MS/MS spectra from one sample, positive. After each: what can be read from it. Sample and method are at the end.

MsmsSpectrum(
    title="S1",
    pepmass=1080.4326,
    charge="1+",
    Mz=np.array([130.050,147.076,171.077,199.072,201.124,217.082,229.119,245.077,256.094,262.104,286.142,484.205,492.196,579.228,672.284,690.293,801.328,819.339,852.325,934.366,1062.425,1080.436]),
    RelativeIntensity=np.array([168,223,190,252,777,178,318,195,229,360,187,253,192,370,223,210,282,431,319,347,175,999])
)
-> Low-mass fragments fit 171.077 C7H11N2O3+, 147.076 C5H11N2O3+, 130.050 C5H8NO3+. Elutes at 124 s.

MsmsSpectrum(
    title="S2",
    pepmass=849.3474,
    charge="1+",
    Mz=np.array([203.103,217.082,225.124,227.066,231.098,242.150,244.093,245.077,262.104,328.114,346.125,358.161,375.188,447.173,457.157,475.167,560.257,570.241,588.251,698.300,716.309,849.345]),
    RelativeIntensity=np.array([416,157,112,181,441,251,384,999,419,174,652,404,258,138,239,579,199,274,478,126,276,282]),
    annotation=["C8H15N2O4+","","C11H17N2O3+","C9H11N2O5+","","C11H20N3O3+","","","","","","","","","","","","","","","","C33H53N8O18+ (precursor)"]
)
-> Ion formula probably C33H53N8O18+. (p = 0.61). Elutes at 144 s.

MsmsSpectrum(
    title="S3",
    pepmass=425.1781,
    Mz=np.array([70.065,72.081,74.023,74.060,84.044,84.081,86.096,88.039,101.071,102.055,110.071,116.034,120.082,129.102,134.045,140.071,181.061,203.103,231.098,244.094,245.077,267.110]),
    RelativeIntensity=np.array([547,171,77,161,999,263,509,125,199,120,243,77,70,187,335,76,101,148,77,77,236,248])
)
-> Neutral losses: C12H20O10 to 101.071. Low-mass fragments fit 140.071 C7H10NO2+, 129.102 C6H13N2O+, 116.034 C4H6NO3+, 110.071 C5H8N3+, 102.055 C4H8NO2+, 101.071 C4H9N2O+, 88.039 C3H6NO2+, 86.096 C5H12N+, 84.081 C5H10N+, 84.044 C4H6NO+, 74.060 C3H8NO+, 74.023 C2H4NO2+, 72.081 C4H10N+, 70.065 C4H8N+. Commonly read as 110.071 (histidine immonium), 86.096 (leucine or isoleucine immonium), 84.081 (lysine or pipecolate immonium), though other structures fit. Ranked ion formulas (unconfirmed): C16H29N2O11+, score 0.20. Elutes at 145 s.

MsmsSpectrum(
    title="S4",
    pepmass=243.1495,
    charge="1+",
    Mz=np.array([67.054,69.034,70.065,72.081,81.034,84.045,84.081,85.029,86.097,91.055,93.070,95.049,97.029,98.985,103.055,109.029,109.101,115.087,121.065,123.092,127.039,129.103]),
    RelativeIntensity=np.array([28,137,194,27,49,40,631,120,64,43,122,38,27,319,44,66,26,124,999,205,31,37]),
    annotation=["","C4H5O+","C4H8N+","","C5H5O+","","C5H10N+","","C5H12N+","C7H7+","C7H9+","","","","C8H7+","","","C5H11N2O+","C8H9O+","C7H11N2+","",""]
)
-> Likely formula C15H18N2O ([M+H]+, ion C15H19N2O+). (p = 0.83). Elutes at 152 s.

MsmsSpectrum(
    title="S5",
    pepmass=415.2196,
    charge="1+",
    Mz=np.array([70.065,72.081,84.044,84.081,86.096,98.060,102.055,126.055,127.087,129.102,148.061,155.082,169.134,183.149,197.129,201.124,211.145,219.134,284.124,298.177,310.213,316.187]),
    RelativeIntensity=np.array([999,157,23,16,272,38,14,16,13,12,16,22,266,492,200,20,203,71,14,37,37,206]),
    annotation=["C4H8N+","C4H10N+","","","C5H12N+","","","","","","","","C9H17N2O+","C10H19N2O+","C10H17N2O2+","","C11H19N2O2+","C9H19N2O4+","","","","C14H26N3O5+ loss of C4H5NO2"]
)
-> Likely formula C18H30N4O7 ([M+H]+, ion C18H31N4O7+). (p = 0.88). Elutes at 156 s.

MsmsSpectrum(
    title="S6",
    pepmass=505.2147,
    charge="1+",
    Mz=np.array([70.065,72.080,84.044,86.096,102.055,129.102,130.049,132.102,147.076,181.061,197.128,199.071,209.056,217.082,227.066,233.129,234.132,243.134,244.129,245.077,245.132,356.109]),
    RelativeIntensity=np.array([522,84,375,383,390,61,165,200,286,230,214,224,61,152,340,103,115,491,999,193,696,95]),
    annotation=["C4H8N+","C4H10N+","C4H6NO+","C5H12N+","C4H8NO2+","C6H13N2O+","C5H8NO3+","C6H14NO2+","C5H11N2O3+","C8H9N2O3+","C10H17N2O2+","C8H11N2O4+","C9H9N2O4+","C8H13N2O5+","C9H11N2O5+","C13H17N2O2+","","C11H19N2O4+","C10H18N3O4+","C9H13N2O6+","","C14H18N3O8+"]
)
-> Ion formula probably C20H33N4O11+. (p = 0.58). Elutes at 164 s.

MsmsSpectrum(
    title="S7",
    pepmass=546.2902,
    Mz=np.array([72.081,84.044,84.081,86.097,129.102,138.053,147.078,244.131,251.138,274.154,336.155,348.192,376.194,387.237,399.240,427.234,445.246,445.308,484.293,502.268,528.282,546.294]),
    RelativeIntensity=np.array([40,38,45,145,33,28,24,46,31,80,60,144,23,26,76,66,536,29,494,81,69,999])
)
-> Low-mass fragments fit 129.102 C6H13N2O+, 86.097 C5H12N+, 84.081 C5H10N+, 84.044 C4H6NO+, 72.081 C4H10N+. Commonly read as 86.097 (leucine or isoleucine immonium), though other structures fit. Elutes at 172 s.

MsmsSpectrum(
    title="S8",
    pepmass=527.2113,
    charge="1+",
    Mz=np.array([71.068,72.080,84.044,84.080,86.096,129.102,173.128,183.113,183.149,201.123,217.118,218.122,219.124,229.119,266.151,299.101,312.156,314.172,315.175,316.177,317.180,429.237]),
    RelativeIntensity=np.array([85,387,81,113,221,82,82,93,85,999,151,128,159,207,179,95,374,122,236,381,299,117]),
    annotation=["","C4H10N+","C4H6NO+","C5H10N+","C5H12N+","C6H13N2O+","C8H17N2O2+","C9H15N2O2+","C10H19N2O+","C9H17N2O3+","C9H17N2O4+","","C11H15N4O+","C10H17N2O4+","","C14H16N2NaO4+","","","","C19H23N3Na+","",""]
)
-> Ion formula probably C24H32N4NaO8+. Another ion of the same compound would help confirm this. (p = 0.65). Elutes at 173 s.

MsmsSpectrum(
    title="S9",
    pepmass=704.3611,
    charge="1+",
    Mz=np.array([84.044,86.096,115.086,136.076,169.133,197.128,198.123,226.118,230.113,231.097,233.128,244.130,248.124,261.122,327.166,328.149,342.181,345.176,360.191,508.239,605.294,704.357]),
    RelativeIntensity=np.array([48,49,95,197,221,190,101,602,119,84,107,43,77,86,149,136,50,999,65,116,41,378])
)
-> Low-mass fragments fit 169.133 C9H17N2O+, 136.076 C8H10NO+, 115.086 C5H11N2O+. Commonly read as 136.076 (tyrosine immonium), though other structures fit. Ranked ion formulas (unconfirmed): C32H54N3O14+, score 0.30. Elutes at 177 s.

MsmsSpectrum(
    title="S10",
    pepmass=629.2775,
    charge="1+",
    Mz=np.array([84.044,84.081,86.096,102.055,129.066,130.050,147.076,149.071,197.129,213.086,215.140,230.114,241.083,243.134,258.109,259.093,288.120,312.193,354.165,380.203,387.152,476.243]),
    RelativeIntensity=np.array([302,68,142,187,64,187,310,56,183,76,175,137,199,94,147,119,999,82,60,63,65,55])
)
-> Low-mass fragments fit 147.076 C5H11N2O3+, 130.050 C5H8NO3+, 129.066 C5H9N2O2+, 102.055 C4H8NO2+, 86.096 C5H12N+, 84.081 C5H10N+, 84.044 C4H6NO+. Commonly read as 84.044 (glutamate or glutamine fragment), though other structures fit. Elutes at 177 s.

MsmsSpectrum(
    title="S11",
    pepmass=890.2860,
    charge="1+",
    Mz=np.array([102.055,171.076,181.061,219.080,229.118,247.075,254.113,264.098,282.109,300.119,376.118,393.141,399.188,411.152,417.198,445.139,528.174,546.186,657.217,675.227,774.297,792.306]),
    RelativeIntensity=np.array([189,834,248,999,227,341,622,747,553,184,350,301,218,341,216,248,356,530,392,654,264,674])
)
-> Neutral losses: H3PO4 to 792.306. Low-mass fragments fit 171.076 C7H11N2O3+, 102.055 C4H8NO2+. Elutes at 178 s.

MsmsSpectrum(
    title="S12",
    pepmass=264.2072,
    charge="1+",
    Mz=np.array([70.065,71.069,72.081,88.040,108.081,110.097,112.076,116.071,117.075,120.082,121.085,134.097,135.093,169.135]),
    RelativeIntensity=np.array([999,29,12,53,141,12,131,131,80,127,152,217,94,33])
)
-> Low-mass fragments fit 108.081 C7H10N+, 70.065 C4H8N+. Commonly read as 70.065 (proline immonium), though other structures fit. Ranked ion formulas (unconfirmed): C15H26N3O+, score 0.10. Elutes at 180 s.

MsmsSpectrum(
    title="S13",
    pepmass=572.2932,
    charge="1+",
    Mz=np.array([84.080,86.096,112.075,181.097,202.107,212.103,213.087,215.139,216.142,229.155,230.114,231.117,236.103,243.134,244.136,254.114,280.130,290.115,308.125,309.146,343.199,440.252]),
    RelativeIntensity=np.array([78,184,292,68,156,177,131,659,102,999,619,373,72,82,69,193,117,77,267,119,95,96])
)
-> Low-mass fragments fit 112.075 C6H10NO+, 86.096 C5H12N+, 84.080 C5H10N+. Commonly read as 86.096 (leucine or isoleucine immonium), though other structures fit. Elutes at 182 s.

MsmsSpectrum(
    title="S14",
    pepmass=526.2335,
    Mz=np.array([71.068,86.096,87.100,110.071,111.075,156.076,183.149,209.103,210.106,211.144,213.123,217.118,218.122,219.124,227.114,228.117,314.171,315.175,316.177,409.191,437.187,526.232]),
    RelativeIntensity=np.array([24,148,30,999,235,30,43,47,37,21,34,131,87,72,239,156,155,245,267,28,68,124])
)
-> Ion formula probably C22H33N6O9+. What was isolated is the M+1 isotope of that ion. (p = 0.70). Elutes at 186 s.

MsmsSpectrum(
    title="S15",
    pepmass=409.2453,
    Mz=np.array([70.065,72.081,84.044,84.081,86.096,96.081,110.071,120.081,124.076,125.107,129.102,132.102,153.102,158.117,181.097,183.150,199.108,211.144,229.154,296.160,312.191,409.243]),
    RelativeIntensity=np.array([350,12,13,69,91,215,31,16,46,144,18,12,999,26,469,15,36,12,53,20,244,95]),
    annotation=["C4H8N+","","","C5H10N+","C5H12N+","C6H10N+","","","C7H10NO+","C7H13N2+","","","C8H13N2O+","","C9H13N2O2+","","","","C11H21N2O3+","","C15H26N3O4+ loss of C5H7NO","C20H33N4O5+ (precursor)"]
)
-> Likely formula C20H32N4O5 ([M+H]+, ion C20H33N4O5+). (p = 0.81). Elutes at 187 s.
Candidates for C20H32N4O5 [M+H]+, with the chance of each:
CC=C(N)C(=O)N1CCCC1C(=O)N1CCCC1C(=O)NC(CC(C)C)C(=O)O (in silico), p=0.14
something else, p=0.86

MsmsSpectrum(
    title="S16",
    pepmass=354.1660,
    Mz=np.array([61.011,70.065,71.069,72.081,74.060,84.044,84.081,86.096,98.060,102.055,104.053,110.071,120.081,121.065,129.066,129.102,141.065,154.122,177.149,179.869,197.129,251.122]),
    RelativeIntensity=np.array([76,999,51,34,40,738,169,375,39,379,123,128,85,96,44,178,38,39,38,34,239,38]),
    annotation=["","C4H8N+","","","","C4H6NO+","C5H10N+","C5H12N+","","C4H8NO2+","","C5H8N3+","C8H10N+","C8H9O+","C5H9N2O2+","C6H13N2O+","","","","","C10H17N2O2+",""]
)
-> Ion formula probably C16H24N3O6+. Another ion of the same compound would help confirm this. (p = 0.62). Elutes at 191 s.

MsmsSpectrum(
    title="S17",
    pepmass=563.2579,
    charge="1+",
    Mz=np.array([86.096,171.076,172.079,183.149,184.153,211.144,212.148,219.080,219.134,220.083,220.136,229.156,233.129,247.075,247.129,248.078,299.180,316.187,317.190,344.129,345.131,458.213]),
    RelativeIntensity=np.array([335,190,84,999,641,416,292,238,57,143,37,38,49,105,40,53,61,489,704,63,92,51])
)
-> Likely formula C23H39N5O9S ([M+H]+, ion C23H40N5O9S+). What was isolated is the M+1 isotope of that ion. (p = 0.86). Elutes at 193 s.

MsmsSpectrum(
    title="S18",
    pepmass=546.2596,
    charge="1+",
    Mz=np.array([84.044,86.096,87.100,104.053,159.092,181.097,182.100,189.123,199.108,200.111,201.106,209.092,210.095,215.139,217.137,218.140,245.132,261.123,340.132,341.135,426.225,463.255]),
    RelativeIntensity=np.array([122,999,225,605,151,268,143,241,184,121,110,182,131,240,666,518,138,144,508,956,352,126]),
    annotation=["C4H6NO+","C5H12N+","","C4H10NS+","C10H11N2+","C9H13N2O2+","C10H16NS+","C8H17N2O3+","C9H15N2O3+","C10H18NOS+","C9H17N2OS+","C10H13N2O3+","C11H16NOS+","C10H19N2O3+","C10H21N2OS+","C11H16N5+","","C14H17N2O3+","C15H22N3O4S+","C15H21N2O7+","C17H36N3O7S+","C23H35N4O6+ loss of H5NO2S"]
)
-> Likely formula C23H39N5O8S ([M+H]+, ion C23H40N5O8S+). Likely class: Polypeptides. A better scan would help confirm this. (p = 0.89). Elutes at 200 s.
Candidates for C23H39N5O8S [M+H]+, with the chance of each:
CSCCC(NC(=O)C1CCCN1C(=O)C(N)CCC(=O)O)C(=O)NC(CC(C)C)C(=O)NCC(=O)O (in silico), p=0.09
CCC(C)C(NC(=O)C(CCSC)NC(=O)C1CCCN1C(=O)C(N)CCC(=O)O)C(=O)NCC(=O)O (in silico), p=0.03
something else, p=0.88

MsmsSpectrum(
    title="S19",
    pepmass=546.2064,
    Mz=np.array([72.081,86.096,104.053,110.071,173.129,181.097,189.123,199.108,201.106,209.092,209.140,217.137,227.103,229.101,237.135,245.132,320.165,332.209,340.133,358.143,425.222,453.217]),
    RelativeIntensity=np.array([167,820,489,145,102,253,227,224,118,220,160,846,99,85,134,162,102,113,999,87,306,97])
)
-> Low-mass fragments fit 173.129 C8H17N2O2+, 110.071 C5H8N3+, 86.096 C5H12N+, 72.081 C4H10N+. Commonly read as 86.096 (leucine or isoleucine immonium), though other structures fit. Ranked ion formulas (unconfirmed): C30H32N3O5S+, score 0.24. Elutes at 203 s.

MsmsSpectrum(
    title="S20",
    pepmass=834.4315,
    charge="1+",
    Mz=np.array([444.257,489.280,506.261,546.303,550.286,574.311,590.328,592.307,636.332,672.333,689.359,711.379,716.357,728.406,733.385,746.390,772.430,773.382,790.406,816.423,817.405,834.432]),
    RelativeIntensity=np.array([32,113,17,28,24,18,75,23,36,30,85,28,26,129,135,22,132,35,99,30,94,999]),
    annotation=["","","","","","","","","","","","","","","","C33H55N8NaO10+•","","C34H54N8NaO11+ loss of C2H7NO","","C36H59N9NaO11+ loss of H2O","C36H58N8NaO12+ loss of NH3","C36H61N9NaO12+ (precursor)"]
)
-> Ion formula probably C36H61N9NaO12+. Another ion of the same compound would help confirm this. (p = 0.71). Elutes at 204 s.

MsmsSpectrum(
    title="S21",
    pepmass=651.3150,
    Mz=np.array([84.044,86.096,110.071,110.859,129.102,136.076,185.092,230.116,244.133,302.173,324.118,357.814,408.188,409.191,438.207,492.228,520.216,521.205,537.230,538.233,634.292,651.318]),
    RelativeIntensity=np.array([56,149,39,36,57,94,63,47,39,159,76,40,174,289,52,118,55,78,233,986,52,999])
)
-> Low-mass fragments fit 136.076 C8H10NO+, 129.102 C6H13N2O+, 86.096 C5H12N+, 84.044 C4H6NO+. Commonly read as 86.096 (leucine or isoleucine immonium), though other structures fit. Elutes at 205 s.

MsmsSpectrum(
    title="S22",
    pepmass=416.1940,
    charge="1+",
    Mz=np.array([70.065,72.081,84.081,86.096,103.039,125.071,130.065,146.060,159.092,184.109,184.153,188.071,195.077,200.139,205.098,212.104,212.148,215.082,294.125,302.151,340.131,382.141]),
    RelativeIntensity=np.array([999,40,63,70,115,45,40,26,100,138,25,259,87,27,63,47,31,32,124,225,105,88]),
    annotation=["C4H8N+","","C5H10N+","C5H12N+","C4H7O3+","C6H9N2O+","C9H8N+","","C10H11N2+","C8H14N3O2+","","C11H10NO2+","C9H11N2O3+","","C11H13N2O2+","","","","","","",""]
)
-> [M+H]+ of C20H25N5O5; a weak lead is NC(=O)CC(N)C(=O)N1CCCC1C(=O)NC(Cc1c[nH]c2ccccc12)C(=O)O or something close to it. Likely class: Carboxylic acids and derivatives. (p = 0.69). Elutes at 207 s.
Candidates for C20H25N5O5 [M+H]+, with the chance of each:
NC(=O)CC(N)C(=O)N1CCCC1C(=O)NC(Cc1c[nH]c2ccccc12)C(=O)O, p=0.69
something else, p=0.31

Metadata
Organism: Escherichia coli
Acquired on: Orbitrap ID-X
Run details: medium: LB; method: Orbitrap ID-X LC-MS/MS; extract: methanol pellet extraction
Project: Non-targeted LC-MS/MS of culture extract of heterologous lasso peptide production strains
Repository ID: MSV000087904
